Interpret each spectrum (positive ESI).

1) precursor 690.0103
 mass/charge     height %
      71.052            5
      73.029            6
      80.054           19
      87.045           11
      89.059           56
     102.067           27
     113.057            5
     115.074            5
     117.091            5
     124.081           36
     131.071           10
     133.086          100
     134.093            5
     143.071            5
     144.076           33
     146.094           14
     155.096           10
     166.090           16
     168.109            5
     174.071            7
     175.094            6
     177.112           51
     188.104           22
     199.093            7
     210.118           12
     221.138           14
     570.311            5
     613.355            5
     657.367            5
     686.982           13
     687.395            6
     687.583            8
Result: Fragments with one fitting formula: 144.076 C5H10N3O2+, 131.071 C6H11O3+, 89.059 C4H9O2+, 73.029 C3H5O2+. No confident formula. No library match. Elutes at 5.3 min.

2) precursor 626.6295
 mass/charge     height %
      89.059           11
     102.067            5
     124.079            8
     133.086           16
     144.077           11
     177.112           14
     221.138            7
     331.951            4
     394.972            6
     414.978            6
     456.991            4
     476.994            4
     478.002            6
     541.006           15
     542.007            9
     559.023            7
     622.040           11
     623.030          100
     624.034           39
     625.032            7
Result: Fragments with one fitting formula: 133.086 C6H13O3+, 89.059 C4H9O2+. No confident formula. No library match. Elutes at 5.1 min.

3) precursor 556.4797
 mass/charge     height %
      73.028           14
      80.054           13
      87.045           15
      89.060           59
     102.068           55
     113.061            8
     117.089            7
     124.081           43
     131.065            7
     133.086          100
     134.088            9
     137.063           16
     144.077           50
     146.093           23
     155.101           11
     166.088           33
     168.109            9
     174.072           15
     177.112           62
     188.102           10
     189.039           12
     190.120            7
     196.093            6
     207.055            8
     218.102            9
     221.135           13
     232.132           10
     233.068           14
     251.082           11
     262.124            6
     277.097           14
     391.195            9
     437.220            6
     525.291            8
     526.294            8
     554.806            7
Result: Fragments with one fitting formula: 144.077 C5H10N3O2+, 133.086 C6H13O3+, 89.060 C4H9O2+, 87.045 C4H7O2+, 73.028 C3H5O2+. No confident formula. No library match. Elutes at 5.2 min.

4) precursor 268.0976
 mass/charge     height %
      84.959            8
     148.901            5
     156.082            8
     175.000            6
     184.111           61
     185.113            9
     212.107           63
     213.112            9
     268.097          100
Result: Best ion formula, uncertain: C16H14NO3+. A better scan would help confirm this. Elutes at 5.5 min.
Peak assignments: 184.111 C13H14N+ loss of C3O3 | 212.107 C14H14NO+ loss of C2O2 | 268.097 C16H14NO3+ (precursor)
Structure candidates for C16H15NO4 [M+H-H2O]+, most likely first: Coumarin 343, O=C(O)c1cc2cc3c4c(c2oc1=O)CCCN4CCC3, p=0.30 | none of these, p=0.70

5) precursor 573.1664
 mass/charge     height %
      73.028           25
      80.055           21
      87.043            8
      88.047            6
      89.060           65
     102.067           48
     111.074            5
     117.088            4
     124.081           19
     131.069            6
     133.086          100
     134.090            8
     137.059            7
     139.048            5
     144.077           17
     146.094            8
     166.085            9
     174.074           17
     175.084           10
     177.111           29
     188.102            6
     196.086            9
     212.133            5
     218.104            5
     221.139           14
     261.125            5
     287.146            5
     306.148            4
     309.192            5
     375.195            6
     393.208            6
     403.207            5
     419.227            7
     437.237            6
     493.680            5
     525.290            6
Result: Fragments with one fitting formula: 144.077 C5H10N3O2+, 89.060 C4H9O2+, 73.028 C3H5O2+. No confident formula. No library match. Elutes at 5.3 min.

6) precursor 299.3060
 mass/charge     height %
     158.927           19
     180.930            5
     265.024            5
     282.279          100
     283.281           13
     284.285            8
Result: Mass differences fit NH3 to 282.279. Ranked ion formulas (unconfirmed): C18H39N2O+ 0.84. If right, neutral C18H38N2O, [M+H]+. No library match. Elutes at 6.5 min.

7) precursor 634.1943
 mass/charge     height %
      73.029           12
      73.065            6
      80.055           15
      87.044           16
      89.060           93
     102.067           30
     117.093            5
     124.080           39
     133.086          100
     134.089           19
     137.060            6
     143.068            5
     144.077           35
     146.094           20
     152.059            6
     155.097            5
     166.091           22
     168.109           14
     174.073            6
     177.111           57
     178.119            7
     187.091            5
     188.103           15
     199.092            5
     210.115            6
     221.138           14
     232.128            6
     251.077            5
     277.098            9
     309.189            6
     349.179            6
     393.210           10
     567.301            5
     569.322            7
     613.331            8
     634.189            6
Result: Fragments with one fitting formula: 137.060 C8H9O2+, 89.060 C4H9O2+, 87.044 C4H7O2+, 73.029 C3H5O2+. No confident formula. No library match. Elutes at 5.3 min.

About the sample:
Mass spectrometer: maXis
Study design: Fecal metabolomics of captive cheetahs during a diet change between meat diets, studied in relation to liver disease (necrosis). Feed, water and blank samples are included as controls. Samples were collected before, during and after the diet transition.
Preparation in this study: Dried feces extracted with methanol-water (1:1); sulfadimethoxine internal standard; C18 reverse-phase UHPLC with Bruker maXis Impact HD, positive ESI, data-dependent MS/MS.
Run details: method: C18 positive ESI maXis; run type: standard; material: standard mix
Project: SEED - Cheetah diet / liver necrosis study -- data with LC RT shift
